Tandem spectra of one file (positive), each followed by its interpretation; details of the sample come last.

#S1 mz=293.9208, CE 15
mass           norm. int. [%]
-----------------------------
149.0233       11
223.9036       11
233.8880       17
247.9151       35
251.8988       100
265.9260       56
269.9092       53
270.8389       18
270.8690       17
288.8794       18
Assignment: Reads as inorganic or metal-containing ion. Estimated probability 0.80.

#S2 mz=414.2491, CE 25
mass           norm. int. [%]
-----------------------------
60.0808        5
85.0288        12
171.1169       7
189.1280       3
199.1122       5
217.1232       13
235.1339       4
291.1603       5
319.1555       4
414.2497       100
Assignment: Candidate ion formulas, none certain: C21H36NO7+ (74% of fragment height). If C21H36NO7+: assigned ions: 319.1555 C18H23O5+, 235.1339 C14H19O3+, 217.1232 C14H17O2+, 199.1122 C14H15O+, 189.1280 C13H17O+, 171.1169 C13H15+, 85.0288 C4H5O2+. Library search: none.

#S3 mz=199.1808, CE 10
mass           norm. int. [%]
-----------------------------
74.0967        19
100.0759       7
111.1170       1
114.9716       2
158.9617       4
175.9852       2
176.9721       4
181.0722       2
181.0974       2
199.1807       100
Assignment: Best ion formula, uncertain: C11H23N2O+. The call may need more than this one scan. Estimated probability 0.84.
Peak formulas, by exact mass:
  74.0967 C4H12N+ (C7H11NO lost)
  100.0759 C5H10NO+ (C6H13N lost)
  111.1170 C8H15+ (C3H8N2O lost)
  199.1807 C11H23N2O+ (precursor)
Candidates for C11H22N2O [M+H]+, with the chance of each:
  0.25 3-cyclohexyl-1,1-diethylurea, CCN(CC)C(=O)NC1CCCCC1
  0.03 3-(cyclopentylmethyl)-1,1-diethylurea, CCN(CC)C(=O)NCC1CCCC1
  0.72 none of these

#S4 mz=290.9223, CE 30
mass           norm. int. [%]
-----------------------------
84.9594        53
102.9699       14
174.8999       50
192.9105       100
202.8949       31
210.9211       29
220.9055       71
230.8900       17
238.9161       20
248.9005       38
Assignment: Reads as inorganic or metal-containing ion. Estimated probability 0.80.

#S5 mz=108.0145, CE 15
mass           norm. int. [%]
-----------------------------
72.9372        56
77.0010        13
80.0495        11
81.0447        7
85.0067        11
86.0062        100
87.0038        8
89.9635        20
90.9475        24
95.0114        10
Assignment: No confident formula. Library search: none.

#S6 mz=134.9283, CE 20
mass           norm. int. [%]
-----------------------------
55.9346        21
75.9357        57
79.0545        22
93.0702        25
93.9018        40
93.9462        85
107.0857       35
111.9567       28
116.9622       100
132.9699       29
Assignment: Reads as inorganic or metal-containing ion. Estimated probability 0.65.

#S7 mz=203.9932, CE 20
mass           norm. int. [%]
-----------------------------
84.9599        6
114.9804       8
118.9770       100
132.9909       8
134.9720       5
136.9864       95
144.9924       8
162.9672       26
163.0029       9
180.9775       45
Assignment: Reads as inorganic or metal-containing ion. Estimated probability 0.80.

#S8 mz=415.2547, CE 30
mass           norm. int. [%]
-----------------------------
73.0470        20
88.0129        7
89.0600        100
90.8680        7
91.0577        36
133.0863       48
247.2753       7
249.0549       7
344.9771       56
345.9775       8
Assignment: [M+H]+ of C18H38O10; best candidate, uncertain: Nonaethylene glycol, OCCOCCOCCOCCOCCOCCOCCOCCOCCO. Estimated probability 0.54.
Peak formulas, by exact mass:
  89.0600 C4H9O2+
  133.0863 C6H13O3+
Candidates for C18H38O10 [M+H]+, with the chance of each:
  0.54 Nonaethylene glycol, OCCOCCOCCOCCOCCOCCOCCOCCOCCO
  0.46 none of these

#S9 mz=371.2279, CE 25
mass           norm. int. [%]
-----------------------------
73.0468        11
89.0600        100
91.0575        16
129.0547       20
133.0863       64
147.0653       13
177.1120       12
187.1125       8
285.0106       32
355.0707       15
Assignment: Likely Octaethylene glycol, OCCOCCOCCOCCOCCOCCOCCOCCO (C16H34O9, [M+H]+). Estimated probability 0.85.
Peak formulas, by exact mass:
  89.0600 C4H9O2+
  129.0547 C6H9O3+
  133.0863 C6H13O3+
  147.0653 C6H11O4+
  177.1120 C8H17O4+ (C8H18O5 lost)
  187.1125 C13H15O+ (C3H20O8 lost)
Candidates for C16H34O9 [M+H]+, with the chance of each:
  0.85 Octaethylene glycol, OCCOCCOCCOCCOCCOCCOCCOCCO
  0.15 none of these

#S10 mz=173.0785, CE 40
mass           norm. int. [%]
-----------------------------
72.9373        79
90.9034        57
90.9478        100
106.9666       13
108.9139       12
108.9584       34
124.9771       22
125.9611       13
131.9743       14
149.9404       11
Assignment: No confident formula. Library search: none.

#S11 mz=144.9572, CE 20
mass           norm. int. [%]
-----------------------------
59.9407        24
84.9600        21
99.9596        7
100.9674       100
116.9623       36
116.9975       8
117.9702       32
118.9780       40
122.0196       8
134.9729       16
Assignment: Reads as inorganic or metal-containing ion. Estimated probability 0.80.

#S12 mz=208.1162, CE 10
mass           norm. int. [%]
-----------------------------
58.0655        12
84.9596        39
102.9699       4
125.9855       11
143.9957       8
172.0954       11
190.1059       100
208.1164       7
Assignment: Losses from the precursor: H2O to 190.1059, 2 H2O to 172.0954. Small ions: 58.0655 C3H8N+. No confident formula. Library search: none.

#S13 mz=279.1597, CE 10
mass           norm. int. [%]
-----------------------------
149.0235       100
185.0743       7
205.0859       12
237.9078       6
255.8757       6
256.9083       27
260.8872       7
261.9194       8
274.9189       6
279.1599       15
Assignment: Tentatively Dibutyl phthalate, CCCCOC(=O)c1ccccc1C(=O)OCCCC or a related isomer (C16H22O4, [M+H]+). Likely class: Benzene and substituted derivatives. Estimated probability 0.67.
Peak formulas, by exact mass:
  149.0235 C8H5O3+ (C8H18O lost)
  205.0859 C12H13O3+ (C4H10O lost)
  279.1599 C16H23O4+ (precursor)
Candidates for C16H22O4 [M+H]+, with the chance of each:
  0.44 Dibutyl phthalate, CCCCOC(=O)c1ccccc1C(=O)OCCCC
  0.07 Butyl isobutyl phthalate, CCCCOC(=O)c1ccccc1C(=O)OCC(C)C
  0.04 Diisobutyl phthalate, CC(C)COC(=O)c1ccccc1C(=O)OCC(C)C
  0.45 none of these

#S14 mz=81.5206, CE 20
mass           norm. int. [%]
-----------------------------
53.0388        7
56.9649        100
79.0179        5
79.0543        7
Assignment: No confident formula. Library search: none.

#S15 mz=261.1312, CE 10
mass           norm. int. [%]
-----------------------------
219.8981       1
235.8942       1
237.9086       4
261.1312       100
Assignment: Best ion formula, uncertain: C10H22NaO6+. This ion alone may not settle the call.

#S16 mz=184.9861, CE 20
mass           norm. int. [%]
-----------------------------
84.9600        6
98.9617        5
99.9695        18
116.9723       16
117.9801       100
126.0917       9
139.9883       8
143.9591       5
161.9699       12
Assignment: Reads as inorganic or metal-containing ion. Estimated probability 0.80.

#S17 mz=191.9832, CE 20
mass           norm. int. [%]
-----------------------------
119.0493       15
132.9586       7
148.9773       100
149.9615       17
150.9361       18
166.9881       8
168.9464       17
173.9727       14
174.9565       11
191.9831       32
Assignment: Reads as inorganic or metal-containing ion. Estimated probability 0.65.

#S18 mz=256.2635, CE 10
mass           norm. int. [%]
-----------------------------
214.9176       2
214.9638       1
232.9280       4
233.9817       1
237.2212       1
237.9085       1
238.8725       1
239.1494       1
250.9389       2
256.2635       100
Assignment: Best ion formula, uncertain: C16H34NO+. The call may need more than this one scan.

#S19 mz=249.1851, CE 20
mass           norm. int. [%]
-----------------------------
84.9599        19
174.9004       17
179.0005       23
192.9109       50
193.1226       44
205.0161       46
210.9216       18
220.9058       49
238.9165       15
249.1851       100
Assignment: Best ion formula, uncertain: C16H25O2+.

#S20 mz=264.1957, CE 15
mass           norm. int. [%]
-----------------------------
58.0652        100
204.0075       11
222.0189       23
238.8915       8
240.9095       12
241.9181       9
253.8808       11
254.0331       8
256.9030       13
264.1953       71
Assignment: Ion C16H26NO2+, likely [M+H]+ of C16H25NO2; structure open. Estimated probability 0.90.
Peak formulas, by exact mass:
  58.0652 C3H8N+
  264.1953 C16H26NO2+ (precursor)
Candidates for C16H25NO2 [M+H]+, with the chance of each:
  0.42 Tramadol, COc1cccc(C2(O)CCCCC2CN(C)C)c1
  0.11 Desvenlafaxine, CN(C)CC(c1ccc(O)cc1)C1(O)CCCCC1
  0.05 CC1CCCC(CN(C)C)C1(O)c1cccc(O)c1
  0.04 CC1CCC(CN(C)C)C(O)(c2cccc(O)c2)C1
  0.38 none of these

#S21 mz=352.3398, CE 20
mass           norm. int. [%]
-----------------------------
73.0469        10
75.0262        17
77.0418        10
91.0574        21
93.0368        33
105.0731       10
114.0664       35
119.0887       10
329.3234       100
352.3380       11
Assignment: Small ions: 114.0664 C4H8N3O+. No confident formula. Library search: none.

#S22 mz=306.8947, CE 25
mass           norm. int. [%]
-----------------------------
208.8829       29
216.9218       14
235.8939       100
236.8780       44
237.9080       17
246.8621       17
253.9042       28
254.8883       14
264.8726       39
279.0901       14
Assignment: Reads as inorganic or metal-containing ion. Estimated probability 0.80.

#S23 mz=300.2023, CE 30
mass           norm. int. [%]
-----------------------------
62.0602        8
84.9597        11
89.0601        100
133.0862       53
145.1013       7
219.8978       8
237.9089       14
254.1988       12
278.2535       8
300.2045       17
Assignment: [M+NH4]+ of C12H26O7; best candidate, uncertain: Hexaethylene glycol, OCCOCCOCCOCCOCCOCCO. Estimated probability 0.56.
Peak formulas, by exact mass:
  89.0601 C4H9O2+
  133.0862 C6H13O3+ (C6H17NO4 lost)
  145.1013 C11H13+ (CH17NO7 lost)
  300.2045 C12H30NO7+ (precursor)
Candidates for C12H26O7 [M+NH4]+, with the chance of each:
  0.56 Hexaethylene glycol, OCCOCCOCCOCCOCCOCCO
  0.44 none of these

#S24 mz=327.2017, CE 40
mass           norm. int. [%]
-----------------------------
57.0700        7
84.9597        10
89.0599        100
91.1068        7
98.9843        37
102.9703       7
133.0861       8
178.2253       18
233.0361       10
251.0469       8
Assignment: heptaethylene glycol, OCCOCCOCCOCCOCCOCCOCCO; C14H30O8, [M+H]+. No standard was run. Likely class: Organooxygen compounds. A better scan would help confirm this. Estimated probability 0.93.
Peak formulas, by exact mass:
  57.0700 C4H9+
  89.0599 C4H9O2+
  133.0861 C6H13O3+ (C8H18O5 lost)
Candidates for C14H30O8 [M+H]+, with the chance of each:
  0.93 heptaethylene glycol, OCCOCCOCCOCCOCCOCCOCCO
  0.07 none of these

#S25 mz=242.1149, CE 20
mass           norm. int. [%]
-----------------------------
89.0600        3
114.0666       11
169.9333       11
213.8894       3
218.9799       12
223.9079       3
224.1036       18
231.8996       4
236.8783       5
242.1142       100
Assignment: Losses from the precursor: H2O to 224.1036. Small ions: 114.0666 C4H8N3O+, 89.0600 C4H9O2+. No confident formula. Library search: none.

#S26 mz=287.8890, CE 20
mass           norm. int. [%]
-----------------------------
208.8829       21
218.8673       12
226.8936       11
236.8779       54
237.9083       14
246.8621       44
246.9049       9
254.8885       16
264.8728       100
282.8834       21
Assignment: Reads as inorganic or metal-containing ion. Estimated probability 0.80.

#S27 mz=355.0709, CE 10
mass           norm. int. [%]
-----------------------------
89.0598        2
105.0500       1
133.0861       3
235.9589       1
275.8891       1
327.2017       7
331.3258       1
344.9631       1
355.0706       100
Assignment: Small ions: 133.0861 C6H13O3+, 89.0598 C4H9O2+. No confident formula. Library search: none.

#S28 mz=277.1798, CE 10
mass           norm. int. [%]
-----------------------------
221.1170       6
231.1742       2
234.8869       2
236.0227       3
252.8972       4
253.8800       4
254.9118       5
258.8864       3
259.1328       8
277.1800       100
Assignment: Losses from the precursor: CH2O2 to 231.1742, C4H8 to 221.1170. No confident formula. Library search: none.

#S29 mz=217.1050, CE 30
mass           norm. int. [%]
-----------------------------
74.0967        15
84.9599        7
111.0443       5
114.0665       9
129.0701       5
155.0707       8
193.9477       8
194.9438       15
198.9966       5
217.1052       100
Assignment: Small ions: 129.0701 C10H9+, 114.0665 C4H8N3O+, 74.0967 C4H12N+. No confident formula. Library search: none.

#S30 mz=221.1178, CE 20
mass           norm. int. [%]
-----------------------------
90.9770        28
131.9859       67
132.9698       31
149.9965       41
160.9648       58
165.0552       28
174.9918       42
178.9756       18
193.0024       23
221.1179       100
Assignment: Best ion formula, uncertain: C13H17O3+. The call may need more than this one scan. Some main peaks are unassigned, so the spectrum may be mixed.

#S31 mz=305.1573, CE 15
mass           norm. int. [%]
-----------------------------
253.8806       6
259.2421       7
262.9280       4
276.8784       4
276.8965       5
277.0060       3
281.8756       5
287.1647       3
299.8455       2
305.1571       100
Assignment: Best ion formula, uncertain: C12H26NaO7+. This ion alone may not settle the call.

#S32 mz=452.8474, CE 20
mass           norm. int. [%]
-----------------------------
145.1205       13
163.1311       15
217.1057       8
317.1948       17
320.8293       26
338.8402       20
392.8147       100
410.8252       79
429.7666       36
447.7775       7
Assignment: Reads as inorganic or metal-containing ion. Estimated probability 0.65.

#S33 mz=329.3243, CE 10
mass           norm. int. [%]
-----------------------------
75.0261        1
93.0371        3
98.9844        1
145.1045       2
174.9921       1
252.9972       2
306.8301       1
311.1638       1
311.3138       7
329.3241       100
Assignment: Losses from the precursor: H2O to 311.3138. No confident formula. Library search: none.

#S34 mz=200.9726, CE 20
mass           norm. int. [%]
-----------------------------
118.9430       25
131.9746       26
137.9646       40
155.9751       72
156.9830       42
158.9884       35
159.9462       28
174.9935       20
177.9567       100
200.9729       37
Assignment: Reads as inorganic or metal-containing ion. Estimated probability 0.65.

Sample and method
Study organism: Homo sapiens
Project: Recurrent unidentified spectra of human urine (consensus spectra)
